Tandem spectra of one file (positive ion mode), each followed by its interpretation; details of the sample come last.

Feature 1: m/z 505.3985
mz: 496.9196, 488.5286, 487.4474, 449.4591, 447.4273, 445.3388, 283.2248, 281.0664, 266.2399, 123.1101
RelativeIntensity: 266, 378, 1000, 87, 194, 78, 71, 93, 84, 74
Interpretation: Best ion formula, uncertain: C30H53N2O4+. A better scan would help confirm this. tR 3115 s.

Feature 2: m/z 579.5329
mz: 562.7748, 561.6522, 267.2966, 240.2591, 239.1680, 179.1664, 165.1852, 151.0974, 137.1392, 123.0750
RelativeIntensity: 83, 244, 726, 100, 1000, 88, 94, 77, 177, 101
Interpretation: The ion is C37H71O4+. A better scan would help confirm this. tR 3127 s.

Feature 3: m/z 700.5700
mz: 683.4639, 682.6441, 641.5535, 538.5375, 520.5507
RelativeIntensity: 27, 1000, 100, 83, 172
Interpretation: Best ion formula, uncertain: C40H78NO8+. Much of the strong signal is not assigned to this ion. tR 3134 s.

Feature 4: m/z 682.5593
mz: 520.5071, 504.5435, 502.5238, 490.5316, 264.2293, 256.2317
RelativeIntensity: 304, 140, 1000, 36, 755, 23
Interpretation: Best ion formula, uncertain: C40H76NO7+. A better scan would help confirm this. tR 3137 s.

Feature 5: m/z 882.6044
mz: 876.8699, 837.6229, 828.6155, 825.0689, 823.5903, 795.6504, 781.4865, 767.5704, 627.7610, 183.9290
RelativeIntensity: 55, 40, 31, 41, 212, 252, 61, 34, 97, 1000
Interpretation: Best ion formula, uncertain: C45H89NO13P+. Another ion of the same compound would help confirm this. Much of the strong signal is not assigned to this ion. tR 3140 s.

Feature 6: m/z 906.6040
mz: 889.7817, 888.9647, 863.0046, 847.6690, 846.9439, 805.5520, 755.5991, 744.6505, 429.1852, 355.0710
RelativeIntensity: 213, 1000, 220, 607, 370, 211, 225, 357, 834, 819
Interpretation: Best ion formula, uncertain: C47H89NO13P+. A better scan would help confirm this. tR 3142 s.

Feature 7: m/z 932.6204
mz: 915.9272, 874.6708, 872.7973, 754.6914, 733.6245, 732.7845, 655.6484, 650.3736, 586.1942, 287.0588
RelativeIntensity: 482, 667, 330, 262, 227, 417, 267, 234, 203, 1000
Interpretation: Best ion formula, uncertain: C49H91NO13P+. Much of the strong signal is not assigned to this ion. tR 3144 s.

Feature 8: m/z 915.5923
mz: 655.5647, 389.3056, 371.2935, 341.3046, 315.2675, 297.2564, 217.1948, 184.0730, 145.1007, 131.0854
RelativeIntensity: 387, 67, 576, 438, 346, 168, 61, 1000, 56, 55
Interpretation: Low-mass fragments fit 145.1007 C11H13+, 131.0854 C10H11+. No confident formula. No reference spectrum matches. tR 3145 s.

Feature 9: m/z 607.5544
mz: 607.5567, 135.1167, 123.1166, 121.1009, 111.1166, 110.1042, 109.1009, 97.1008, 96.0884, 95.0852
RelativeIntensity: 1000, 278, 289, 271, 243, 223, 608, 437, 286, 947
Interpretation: Best ion formula, uncertain: C39H73O4+. tR 3147 s.

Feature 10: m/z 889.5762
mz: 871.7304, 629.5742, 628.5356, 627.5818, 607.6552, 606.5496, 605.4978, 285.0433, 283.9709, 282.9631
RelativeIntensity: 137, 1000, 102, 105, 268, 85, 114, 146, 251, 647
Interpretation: Best ion formula, uncertain: C47H86O13P+. Another ion of the same compound would help confirm this. tR 3149 s.

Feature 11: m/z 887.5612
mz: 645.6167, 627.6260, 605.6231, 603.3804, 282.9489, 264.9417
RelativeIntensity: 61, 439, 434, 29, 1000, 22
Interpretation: Probably PI 36:1, C45H85O13P, as [M+Na]+. A better scan would help confirm this. tR 3159 s.
Peak assignments: 282.9489: C6H4O11P+; 605.6231: C41H81O2+; 627.6260: C40H83O4+

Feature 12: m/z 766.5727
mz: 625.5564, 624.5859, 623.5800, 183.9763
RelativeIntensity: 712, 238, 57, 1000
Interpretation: Best ion formula, uncertain: C44H81NO7P+. A better scan would help confirm this. tR 3174 s.
Peak assignments: 625.5564: C42H73O3+ (loss of C2H8NO4P)

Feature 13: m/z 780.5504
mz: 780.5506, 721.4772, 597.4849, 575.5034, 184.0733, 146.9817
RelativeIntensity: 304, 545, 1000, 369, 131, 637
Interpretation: Ion C42H80NNaO8P+, likely [M+Na]+ of C42H80NO8P; structure open. tR 3179 s.
Peak assignments: 146.9817: C2H5NaO4P+; 575.5034: C37H67O4+; 721.4772: C39H71NaO8P+ (loss of C3H9N); 780.5506: C42H80NNaO8P+ (precursor)

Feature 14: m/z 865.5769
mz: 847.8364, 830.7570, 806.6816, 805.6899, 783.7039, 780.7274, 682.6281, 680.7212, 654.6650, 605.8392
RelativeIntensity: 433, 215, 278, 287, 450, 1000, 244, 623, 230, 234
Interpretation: Best ion formula, uncertain: C45H86O13P+. Another ion of the same compound would help confirm this. Much of the strong signal is not assigned to this ion. tR 3181 s.

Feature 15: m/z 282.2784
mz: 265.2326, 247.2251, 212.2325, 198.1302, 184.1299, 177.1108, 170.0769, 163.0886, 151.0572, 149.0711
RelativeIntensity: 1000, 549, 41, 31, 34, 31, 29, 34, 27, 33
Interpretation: The ion is C18H36NO+. A better scan would help confirm this. Much of the strong signal is not assigned to this ion. tR 3182 s.

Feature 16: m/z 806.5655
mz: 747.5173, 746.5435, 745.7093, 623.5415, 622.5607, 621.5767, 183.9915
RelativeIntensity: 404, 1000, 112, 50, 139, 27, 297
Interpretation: Best ion formula, uncertain: C46H81NO8P+. A better scan would help confirm this. tR 3185 s.

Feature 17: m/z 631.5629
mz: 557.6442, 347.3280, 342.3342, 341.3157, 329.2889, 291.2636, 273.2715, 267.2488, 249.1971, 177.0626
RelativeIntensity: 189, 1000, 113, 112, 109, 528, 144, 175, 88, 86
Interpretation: Best ion formula, uncertain: C41H75O4+. A better scan would help confirm this. tR 3186 s.

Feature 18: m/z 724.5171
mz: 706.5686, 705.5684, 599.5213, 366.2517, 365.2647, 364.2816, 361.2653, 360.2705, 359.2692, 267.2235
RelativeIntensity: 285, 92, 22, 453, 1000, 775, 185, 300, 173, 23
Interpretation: Best ion formula, uncertain: C41H73NO7P+. The selected precursor is its M+2 isotope peak. tR 3191 s.

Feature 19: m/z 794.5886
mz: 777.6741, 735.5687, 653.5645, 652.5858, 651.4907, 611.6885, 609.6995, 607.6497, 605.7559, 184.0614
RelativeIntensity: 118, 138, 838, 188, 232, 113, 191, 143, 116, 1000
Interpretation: Best ion formula, uncertain: C42H85NO10P+. tR 3192 s.

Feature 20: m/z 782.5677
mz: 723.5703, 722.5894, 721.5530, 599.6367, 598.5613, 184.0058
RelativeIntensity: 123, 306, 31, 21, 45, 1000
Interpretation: Best ion formula, uncertain: C44H81NO8P+. A better scan would help confirm this. tR 3195 s.

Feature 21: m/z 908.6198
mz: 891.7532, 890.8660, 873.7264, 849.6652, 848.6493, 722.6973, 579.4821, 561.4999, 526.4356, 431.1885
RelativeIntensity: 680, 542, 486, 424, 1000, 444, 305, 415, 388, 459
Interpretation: Best ion formula, uncertain: C47H91NO13P+. Another ion of the same compound would help confirm this. tR 3197 s.

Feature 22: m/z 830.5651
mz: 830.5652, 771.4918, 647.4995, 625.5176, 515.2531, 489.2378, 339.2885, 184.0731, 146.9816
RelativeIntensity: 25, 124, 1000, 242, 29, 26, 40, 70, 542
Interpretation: Ion C46H82NNaO8P+, likely [M+Na]+ of C46H82NO8P; structure open. Class: Glycerophospholipids. tR 3202 s.
Peak assignments: 146.9816: C2H5NaO4P+; 339.2885: C21H39O3+; 771.4918: C43H73NaO8P+ (loss of C3H9N); 830.5652: C46H82NNaO8P+ (precursor)

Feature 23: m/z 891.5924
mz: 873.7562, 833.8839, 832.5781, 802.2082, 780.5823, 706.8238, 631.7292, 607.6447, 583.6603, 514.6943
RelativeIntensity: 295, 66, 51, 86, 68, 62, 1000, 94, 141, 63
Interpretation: Best ion formula, uncertain: C47H88O13P+. A better scan would help confirm this. Much of the strong signal is not assigned to this ion. tR 3204 s.

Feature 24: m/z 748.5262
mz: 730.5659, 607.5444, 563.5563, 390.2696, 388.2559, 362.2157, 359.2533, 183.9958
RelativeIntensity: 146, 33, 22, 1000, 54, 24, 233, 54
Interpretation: Best ion formula, uncertain: C43H75NO7P+. A better scan would help confirm this. tR 3209 s.

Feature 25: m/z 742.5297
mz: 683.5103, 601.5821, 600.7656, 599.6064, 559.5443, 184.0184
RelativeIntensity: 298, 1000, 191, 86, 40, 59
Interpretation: Best ion formula, uncertain: C41H75NO8P+. The selected precursor is its M+2 isotope peak. tR 3213 s.

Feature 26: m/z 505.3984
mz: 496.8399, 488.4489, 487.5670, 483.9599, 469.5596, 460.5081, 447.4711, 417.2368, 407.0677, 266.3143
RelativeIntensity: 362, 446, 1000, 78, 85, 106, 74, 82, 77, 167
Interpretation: Best ion formula, uncertain: C30H53N2O4+. A better scan would help confirm this. tR 3219 s.

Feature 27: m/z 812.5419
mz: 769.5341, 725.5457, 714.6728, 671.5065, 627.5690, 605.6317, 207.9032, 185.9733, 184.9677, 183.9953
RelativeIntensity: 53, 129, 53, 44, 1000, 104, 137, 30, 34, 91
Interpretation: Best ion formula, uncertain: C44H79NO10P+. tR 3220 s.
Peak assignments: 627.5690: C42H75O3+ (loss of C2H4NO7P); 725.5457: C42H78O7P+ (loss of C2HNO3); 769.5341: C43H78O9P+ (loss of HNCO)

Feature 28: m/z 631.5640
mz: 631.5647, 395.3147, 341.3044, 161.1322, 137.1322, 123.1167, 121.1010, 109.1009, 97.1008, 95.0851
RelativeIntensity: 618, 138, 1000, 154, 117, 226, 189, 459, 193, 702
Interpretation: Ion C41H75O4+, likely [M+H-H2O]+ of C41H76O5; structure open. Class: Glycerolipids. tR 3245 s.
Peak assignments: 95.0851: C7H11+; 97.1008: C7H13+; 109.1009: C8H13+; 121.1010: C9H13+; 123.1167: C9H15+; 137.1322: C10H17+; 161.1322: C12H17+; 341.3044: C21H41O3+; 395.3147: C24H43O4+; 631.5647: C41H75O4+ (precursor)

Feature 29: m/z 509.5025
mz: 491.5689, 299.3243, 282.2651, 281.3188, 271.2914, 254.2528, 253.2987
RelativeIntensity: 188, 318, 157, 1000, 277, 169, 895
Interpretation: The ion is C32H65N2O2+. A better scan would help confirm this. Much of the strong signal is not assigned to this ion. tR 3247 s.

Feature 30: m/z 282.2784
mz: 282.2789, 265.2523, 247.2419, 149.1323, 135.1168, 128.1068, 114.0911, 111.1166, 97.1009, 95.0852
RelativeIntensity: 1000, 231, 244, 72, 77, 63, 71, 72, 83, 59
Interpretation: Tentatively the lipid FA 18:1 amide (C18H35NO, [M+H]+). tR 3252 s.
Peak assignments: 95.0852: C7H11+ (loss of C11H25NO); 97.1009: C7H13+ (loss of C11H23NO); 111.1166: C8H15+ (loss of C10H21NO); 114.0911: C6H12NO+ (loss of C12H24); 128.1068: C7H14NO+ (loss of C11H22); 135.1168: C10H15+ (loss of C8H21NO); 149.1323: C11H17+ (loss of C7H19NO); 247.2419: C18H31+ (loss of H2O + NH3); 265.2523: C18H33O+ (loss of NH3); 282.2789: C18H36NO+ (precursor)

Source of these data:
Species: Homo sapiens
Mass spectrometer: LTQ Orbitrap Velos
This injection: treatment: MERS-CoV delta35 mutant infection; material: Calu-3 2B4 cells; time: 3 hours; method: lipidomics, positive mode
Data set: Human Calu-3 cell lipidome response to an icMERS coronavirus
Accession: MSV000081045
